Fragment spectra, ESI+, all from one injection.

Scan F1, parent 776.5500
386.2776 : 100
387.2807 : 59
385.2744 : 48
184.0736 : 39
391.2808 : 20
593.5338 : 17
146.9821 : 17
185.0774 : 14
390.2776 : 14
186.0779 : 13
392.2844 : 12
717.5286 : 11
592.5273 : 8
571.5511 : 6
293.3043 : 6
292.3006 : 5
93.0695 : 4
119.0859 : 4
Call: Ion formula probably C45H77NO7P+. The selected precursor is its M+2 isotope peak. RT = 1200 s

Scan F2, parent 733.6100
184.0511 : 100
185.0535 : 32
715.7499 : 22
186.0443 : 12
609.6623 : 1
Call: Ion formula probably C42H86O7P+. RT = 1227 s

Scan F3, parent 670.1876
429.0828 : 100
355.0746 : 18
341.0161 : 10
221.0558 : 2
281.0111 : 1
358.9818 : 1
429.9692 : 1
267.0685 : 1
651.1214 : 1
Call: Likely siloxane background ion. Estimated probability 0.95. RT = 1276 s

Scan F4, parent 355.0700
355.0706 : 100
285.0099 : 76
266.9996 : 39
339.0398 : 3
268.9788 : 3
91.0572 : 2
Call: Likely siloxane background ion. Estimated probability 0.95. RT = 1310 s

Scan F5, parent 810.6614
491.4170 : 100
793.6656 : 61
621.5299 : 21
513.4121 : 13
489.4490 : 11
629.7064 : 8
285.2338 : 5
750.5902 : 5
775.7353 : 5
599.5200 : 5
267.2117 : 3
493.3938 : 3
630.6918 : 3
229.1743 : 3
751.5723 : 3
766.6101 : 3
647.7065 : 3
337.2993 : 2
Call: Ion formula probably C51H88NO6+. RT = 1494 s

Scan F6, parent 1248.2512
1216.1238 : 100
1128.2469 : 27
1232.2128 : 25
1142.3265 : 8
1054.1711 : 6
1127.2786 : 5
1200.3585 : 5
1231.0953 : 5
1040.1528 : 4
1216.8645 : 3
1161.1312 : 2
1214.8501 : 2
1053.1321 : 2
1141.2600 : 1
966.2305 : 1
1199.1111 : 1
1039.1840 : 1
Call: The ion is C80H163N2O6+. This ion alone may not settle the call. Much of the strong signal is not assigned to this ion. RT = 1495 s

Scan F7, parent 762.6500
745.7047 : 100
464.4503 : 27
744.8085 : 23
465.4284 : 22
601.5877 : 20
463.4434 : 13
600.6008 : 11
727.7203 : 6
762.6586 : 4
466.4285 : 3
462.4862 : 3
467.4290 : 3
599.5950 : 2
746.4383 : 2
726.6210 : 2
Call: Ion formula probably C47H86NO6+. The selected precursor is its M+2 isotope peak. RT = 1497 s

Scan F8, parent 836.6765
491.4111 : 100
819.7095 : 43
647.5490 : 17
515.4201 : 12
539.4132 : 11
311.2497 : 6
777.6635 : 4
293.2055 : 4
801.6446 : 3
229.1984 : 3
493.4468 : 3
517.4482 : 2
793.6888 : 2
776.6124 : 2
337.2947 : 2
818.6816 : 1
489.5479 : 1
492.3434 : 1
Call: Ion formula probably C53H90NO6+. RT = 1513 s

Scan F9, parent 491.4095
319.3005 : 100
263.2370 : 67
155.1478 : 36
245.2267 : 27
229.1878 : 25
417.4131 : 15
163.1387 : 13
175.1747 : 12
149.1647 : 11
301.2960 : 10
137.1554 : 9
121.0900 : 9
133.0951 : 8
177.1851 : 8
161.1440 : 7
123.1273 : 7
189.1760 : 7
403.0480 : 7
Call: Ion formula probably C31H55O4+. Estimated probability 0.80. RT = 1536 s

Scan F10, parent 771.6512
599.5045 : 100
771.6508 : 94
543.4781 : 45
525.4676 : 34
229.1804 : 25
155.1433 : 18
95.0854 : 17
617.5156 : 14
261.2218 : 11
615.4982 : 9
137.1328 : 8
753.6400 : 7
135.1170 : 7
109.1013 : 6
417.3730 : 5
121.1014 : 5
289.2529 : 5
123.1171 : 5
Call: Ion C49H87O6+, likely [M+H]+ of C49H86O6; structure open. Estimated probability 0.86. RT = 1540 s

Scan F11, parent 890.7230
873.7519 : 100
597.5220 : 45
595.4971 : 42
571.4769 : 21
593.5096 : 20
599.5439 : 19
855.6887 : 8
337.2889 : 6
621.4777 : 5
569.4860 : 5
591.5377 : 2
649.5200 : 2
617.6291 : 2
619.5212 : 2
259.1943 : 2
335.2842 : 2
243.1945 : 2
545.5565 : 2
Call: Ion formula probably C57H96NO6+. Class: Glycerolipids. Estimated probability 0.80. RT = 1547 s

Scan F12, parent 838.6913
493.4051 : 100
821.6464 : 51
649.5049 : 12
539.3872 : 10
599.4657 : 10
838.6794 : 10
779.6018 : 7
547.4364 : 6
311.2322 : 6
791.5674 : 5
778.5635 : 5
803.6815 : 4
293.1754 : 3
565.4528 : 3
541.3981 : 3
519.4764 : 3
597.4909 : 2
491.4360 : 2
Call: Ion formula probably C53H92NO6+. RT = 1548 s

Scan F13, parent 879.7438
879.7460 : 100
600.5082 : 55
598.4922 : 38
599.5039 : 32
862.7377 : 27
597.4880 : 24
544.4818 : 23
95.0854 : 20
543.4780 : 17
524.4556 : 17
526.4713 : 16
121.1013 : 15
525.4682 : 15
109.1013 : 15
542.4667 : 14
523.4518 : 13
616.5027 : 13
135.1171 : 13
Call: The ion is C57H99O6+. Class: Glycerolipids. Estimated probability 0.99. RT = 1616 s

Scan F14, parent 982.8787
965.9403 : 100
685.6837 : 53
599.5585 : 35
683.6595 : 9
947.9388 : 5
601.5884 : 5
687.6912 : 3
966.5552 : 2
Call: Ion formula probably C63H116NO6+. Much of the strong signal is not assigned to this ion. RT = 1736 s

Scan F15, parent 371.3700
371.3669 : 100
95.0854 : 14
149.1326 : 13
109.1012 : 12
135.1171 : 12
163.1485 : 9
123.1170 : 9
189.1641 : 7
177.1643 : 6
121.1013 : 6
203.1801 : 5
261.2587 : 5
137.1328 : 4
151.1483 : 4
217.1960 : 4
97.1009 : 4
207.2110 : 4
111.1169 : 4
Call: Ion formula probably C27H47+. Estimated probability 0.80. RT = 1744 s

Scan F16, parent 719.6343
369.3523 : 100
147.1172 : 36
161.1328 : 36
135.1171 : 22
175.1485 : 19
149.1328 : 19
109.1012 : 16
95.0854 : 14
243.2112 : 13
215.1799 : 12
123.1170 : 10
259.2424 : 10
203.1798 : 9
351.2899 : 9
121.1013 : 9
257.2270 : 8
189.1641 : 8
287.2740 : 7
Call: Tentatively CCCCCc1oc(CCCCCCCCCCC(=O)OC2CCC3(C)C(=CCC4C3CCC3(C)C(C(C)CCCC(C)C)CCC43)C2)c(C)c1C or a related isomer (C49H82O3, [M+H]+). Class: Steroids and steroid derivatives. Estimated probability 0.51. RT = 1745 s.
Candidates for C49H82O3 [M+H]+, with the chance of each: CCCCCc1oc(CCCCCCCCCCC(=O)OC2CCC3(C)C(=CCC4C3CCC3(C)C(C(C)CCCC(C)C)CCC43)C2)c(C)c1C: 21%; CCCc1oc(CCCCCCCCCCCCC(=O)OC2CCC3(C)C(=CCC4C3CCC3(C)C(C(C)CCCC(C)C)CCC43)C2)c(C)c1C: 11%; something else: 68%

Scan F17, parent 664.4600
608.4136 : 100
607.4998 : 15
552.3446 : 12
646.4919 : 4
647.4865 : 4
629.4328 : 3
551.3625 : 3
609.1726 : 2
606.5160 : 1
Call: Tentatively Tris(2,4-di-tert-butylphenyl)phosphate, CC(C)(C)c1ccc(OP(=O)(Oc2ccc(C(C)(C)C)cc2C(C)(C)C)Oc2ccc(C(C)(C)C)cc2C(C)(C)C)c(C(C)(C)C)c1 or a related isomer (C42H63O4P, [M+H]+). The selected precursor is its M+1 isotope peak. Estimated probability 0.51. RT = 1884 s

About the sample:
Organism: Homo sapiens
Mass spectrometer: LTQ Velos ETD
Method: LC-MS/MS lipidomics, positive mode
Material: blood plasma
Clinical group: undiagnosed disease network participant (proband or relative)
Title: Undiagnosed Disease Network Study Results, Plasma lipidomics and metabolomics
